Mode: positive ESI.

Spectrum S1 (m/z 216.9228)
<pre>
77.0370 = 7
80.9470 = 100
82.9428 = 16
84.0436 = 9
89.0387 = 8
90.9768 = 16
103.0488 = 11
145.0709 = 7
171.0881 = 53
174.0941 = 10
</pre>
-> Not annotated. Observed at 1327 s.

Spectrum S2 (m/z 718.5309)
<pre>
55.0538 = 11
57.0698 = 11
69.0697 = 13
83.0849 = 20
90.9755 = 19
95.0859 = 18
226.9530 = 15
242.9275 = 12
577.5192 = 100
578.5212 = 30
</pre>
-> Fragments with one fitting formula: 95.0859 C7H11+, 83.0849 C6H11+, 69.0697 C5H9+, 57.0698 C4H9+, 55.0538 C4H7+. Observed at 1276 s.

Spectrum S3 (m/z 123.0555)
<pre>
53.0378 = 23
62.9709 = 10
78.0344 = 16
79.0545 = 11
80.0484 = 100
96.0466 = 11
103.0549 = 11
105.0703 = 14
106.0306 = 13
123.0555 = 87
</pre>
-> The ion is C6H7N2O+. This scan alone may not settle the call. Observed at 1801 s.

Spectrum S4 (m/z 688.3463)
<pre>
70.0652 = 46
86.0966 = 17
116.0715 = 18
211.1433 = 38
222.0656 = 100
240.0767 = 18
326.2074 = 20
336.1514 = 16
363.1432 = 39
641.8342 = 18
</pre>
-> Fragments with one fitting formula: 116.0715 C5H10NO2+, 86.0966 C5H12N+, 70.0652 C4H8N+. Commonly read as 86.0966 (leucine or isoleucine immonium), 70.0652 (proline immonium), though other structures fit. Observed at 788 s.

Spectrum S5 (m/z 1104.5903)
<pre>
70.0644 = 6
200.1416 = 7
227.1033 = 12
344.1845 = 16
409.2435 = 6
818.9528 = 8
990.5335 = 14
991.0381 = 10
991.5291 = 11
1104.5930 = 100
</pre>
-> No annotation. Observed at 668 s.

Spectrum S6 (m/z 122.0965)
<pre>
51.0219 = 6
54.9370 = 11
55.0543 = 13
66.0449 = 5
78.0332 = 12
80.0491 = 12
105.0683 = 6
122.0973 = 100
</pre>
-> C8H12N+; most likely C8H11N as [M+H]+. No structure assigned. Observed at 1144 s.
Candidates, with the chance of each: 1-propylpyridin-1-ium, CCC[n+]1ccccc1 as [M]+, p=0.13; 6-methylhepta-2,4-dienenitrile, CC(C)C=CC=CC#N as [M+H]+, p=0.03; something else, p=0.84
Annotated peaks: 55.0543 C4H7+; 78.0332 C5H4N+; 80.0491 C5H6N+; 122.0973 C8H12N+ (precursor)

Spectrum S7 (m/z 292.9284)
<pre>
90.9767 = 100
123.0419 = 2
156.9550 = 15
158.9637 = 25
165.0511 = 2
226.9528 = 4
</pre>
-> Likely inorganic or metal-containing ion. Observed at 1357 s.

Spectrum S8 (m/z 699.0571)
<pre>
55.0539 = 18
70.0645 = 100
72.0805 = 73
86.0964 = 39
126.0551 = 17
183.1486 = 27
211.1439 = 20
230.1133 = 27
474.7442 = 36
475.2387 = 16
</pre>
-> Fragments with one fitting formula: 126.0551 C6H8NO2+, 86.0964 C5H12N+, 72.0805 C4H10N+, 70.0645 C4H8N+, 55.0539 C4H7+. Commonly read as 86.0964 (leucine or isoleucine immonium), 70.0645 (proline immonium), though other structures fit. Observed at 674 s.

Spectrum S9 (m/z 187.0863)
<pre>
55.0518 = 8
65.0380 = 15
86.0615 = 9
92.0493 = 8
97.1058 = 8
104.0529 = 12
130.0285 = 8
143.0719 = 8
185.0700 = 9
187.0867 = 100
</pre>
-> C11H11N2O+; most likely C11H10N2O as [M+H]+. No structure assigned. Observed at 1183 s.

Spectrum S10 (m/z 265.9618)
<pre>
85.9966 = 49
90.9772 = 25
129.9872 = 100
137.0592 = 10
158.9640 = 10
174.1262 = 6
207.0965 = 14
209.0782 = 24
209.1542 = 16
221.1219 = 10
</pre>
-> Likely inorganic or metal-containing ion. Observed at 1641 s.

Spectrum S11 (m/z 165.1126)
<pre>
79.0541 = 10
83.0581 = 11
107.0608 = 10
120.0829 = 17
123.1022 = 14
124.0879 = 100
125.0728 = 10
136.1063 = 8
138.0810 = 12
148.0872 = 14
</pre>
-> Tentative composition C8H13N4+. Another ion of the same compound would help confirm this. Observed at 1523 s.
Annotated peaks: 79.0541 C6H7+; 107.0608 C6H7N2+; 124.0879 C6H10N3+; 148.0872 C8H10N3+

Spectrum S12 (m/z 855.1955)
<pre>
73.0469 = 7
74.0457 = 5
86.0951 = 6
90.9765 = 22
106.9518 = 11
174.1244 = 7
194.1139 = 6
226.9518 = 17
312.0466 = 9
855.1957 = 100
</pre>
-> Not annotated. Observed at 1394 s.

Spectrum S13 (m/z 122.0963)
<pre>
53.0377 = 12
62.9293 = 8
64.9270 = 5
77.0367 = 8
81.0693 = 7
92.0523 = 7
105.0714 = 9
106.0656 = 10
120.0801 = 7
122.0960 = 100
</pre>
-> The ion is C8H12N+. This scan alone may not settle the call. Observed at 1394 s.

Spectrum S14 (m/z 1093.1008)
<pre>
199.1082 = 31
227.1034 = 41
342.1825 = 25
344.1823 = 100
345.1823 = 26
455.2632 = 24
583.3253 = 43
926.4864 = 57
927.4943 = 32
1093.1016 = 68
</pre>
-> Unknown. Observed at 667 s.

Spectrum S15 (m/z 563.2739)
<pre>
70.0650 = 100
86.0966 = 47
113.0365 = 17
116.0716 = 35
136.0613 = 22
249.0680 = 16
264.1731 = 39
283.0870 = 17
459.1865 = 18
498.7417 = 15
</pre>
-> Fragments with one fitting formula: 86.0966 C5H12N+, 70.0650 C4H8N+. Commonly read as 86.0966 (leucine or isoleucine immonium), 70.0650 (proline immonium), though other structures fit. Observed at 683 s.

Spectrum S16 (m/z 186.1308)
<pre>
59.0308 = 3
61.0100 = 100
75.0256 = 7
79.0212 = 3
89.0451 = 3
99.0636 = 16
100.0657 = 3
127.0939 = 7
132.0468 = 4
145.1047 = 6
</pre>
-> Ranked ion formulas (unconfirmed): C10H20NS+ (score 0.12, explains 31%). Observed at 685 s.

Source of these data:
Source: Pseudomonas aeruginosa
Mass spectrometer: timsTOF Pro
Strain: isolate ESP058
Medium: LB medium
Extract: methanol
Material: bacterial cell pellet
Method: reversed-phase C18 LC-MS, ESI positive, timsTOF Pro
Time: grown to OD600 about 2
Title: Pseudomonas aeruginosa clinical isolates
Tags: Pseudomonas aeruginosa
